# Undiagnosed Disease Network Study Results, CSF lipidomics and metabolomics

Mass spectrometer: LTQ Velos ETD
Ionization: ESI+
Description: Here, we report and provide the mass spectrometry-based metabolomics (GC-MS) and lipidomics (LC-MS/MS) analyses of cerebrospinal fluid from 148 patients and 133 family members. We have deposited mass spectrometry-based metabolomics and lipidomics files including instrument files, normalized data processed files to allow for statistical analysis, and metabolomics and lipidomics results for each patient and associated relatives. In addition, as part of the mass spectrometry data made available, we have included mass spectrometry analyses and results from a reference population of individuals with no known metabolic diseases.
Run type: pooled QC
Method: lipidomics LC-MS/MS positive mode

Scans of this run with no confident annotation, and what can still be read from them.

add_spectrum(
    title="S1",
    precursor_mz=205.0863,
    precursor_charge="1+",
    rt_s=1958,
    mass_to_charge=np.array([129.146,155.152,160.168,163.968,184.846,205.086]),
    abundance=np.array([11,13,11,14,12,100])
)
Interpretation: Tentative composition C12H13O3+.

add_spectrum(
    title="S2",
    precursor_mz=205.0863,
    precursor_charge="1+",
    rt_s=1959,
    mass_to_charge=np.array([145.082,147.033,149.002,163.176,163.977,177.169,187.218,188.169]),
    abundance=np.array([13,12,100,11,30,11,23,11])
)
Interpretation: Tentative composition C12H13O3+. This scan alone may not settle the call. Much of the strong signal is not assigned to this ion.

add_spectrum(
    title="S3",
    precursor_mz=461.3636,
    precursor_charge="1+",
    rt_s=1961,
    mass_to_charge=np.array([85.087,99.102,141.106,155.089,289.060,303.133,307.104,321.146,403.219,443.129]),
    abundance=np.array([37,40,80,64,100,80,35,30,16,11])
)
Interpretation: Tentative composition C29H49O4+. Another ion of the same compound would help confirm this. Much of the strong signal is not assigned to this ion.

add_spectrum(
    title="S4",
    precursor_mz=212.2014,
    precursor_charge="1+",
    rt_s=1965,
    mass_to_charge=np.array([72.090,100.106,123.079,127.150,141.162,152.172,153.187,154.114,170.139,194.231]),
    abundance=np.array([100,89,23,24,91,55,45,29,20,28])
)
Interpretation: Tentative composition C13H26NO+. This scan alone may not settle the call. Much of the strong signal is not assigned to this ion.

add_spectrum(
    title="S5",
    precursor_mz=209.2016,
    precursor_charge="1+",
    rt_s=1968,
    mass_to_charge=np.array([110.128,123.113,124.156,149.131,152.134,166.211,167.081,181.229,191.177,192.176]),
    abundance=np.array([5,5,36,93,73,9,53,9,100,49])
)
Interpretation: Tentative composition C13H25N2+.

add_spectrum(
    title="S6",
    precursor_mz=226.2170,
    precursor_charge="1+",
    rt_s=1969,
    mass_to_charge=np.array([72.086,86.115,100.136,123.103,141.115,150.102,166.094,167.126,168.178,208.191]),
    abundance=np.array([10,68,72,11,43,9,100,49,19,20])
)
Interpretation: Tentative composition C14H28NO+. This scan alone may not settle the call. Much of the strong signal is not assigned to this ion.

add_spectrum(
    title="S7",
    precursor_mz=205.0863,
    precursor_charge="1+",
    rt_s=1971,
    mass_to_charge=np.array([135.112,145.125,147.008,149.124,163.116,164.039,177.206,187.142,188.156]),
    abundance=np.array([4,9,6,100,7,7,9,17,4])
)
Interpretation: Tentative composition C12H13O3+. This scan alone may not settle the call. Much of the strong signal is not assigned to this ion.

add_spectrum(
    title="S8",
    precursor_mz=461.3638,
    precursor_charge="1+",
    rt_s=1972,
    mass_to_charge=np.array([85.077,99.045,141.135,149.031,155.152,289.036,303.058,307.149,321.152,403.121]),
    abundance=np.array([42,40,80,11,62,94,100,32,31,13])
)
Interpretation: Tentative composition C29H49O4+. Another ion of the same compound would help confirm this. Much of the strong signal is not assigned to this ion.

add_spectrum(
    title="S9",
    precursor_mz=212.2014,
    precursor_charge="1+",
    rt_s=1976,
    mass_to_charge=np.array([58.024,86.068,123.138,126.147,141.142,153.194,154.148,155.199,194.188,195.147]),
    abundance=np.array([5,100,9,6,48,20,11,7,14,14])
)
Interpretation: Tentative composition C13H26NO+. This scan alone may not settle the call.

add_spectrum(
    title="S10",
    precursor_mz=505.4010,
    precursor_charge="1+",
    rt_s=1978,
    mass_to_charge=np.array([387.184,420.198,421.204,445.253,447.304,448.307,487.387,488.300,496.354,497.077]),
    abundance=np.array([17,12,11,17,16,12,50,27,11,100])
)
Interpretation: Tentative composition C30H53N2O4+.

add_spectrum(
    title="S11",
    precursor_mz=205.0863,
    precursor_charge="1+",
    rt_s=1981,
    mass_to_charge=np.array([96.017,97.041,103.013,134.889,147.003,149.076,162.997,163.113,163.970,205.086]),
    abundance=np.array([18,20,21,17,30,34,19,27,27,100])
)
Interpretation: Tentative composition C12H13O3+.

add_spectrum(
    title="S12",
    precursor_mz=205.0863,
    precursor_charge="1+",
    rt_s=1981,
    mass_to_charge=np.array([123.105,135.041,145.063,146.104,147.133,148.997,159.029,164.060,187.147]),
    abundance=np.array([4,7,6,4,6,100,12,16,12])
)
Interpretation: Tentative composition C12H13O3+. This scan alone may not settle the call. Much of the strong signal is not assigned to this ion.

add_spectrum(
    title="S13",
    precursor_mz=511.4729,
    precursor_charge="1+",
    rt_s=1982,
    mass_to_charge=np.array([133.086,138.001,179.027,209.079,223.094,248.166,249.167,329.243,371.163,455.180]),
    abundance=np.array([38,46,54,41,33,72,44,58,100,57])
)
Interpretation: Low-mass fragments fit 133.086 C6H13O3+.

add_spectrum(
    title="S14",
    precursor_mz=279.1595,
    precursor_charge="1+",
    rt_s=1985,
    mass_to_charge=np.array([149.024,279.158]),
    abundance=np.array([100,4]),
    annotation=["C8H5O3+","C16H23O4+ precursor"]
)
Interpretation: C16H23O4+; most likely C16H22O4 as [M+H]+. No structure assigned.
Possible structures for C16H22O4 [M+H]+ (probability): Dibutyl phthalate, CCCCOC(=O)c1ccccc1C(=O)OCCCC: 0.34; Diisobutyl phthalate, CC(C)COC(=O)c1ccccc1C(=O)OCC(C)C: 0.06; Octyl hydrogen phthalate, CCCCCCCCOC(=O)c1ccccc1C(=O)O: 0.05; not listed: 0.55

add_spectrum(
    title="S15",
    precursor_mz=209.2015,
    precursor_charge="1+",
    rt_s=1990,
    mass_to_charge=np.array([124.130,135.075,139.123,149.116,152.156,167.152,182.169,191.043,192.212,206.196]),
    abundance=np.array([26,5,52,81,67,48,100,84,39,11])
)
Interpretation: Likely siloxane background ion. This scan alone may not settle the call.
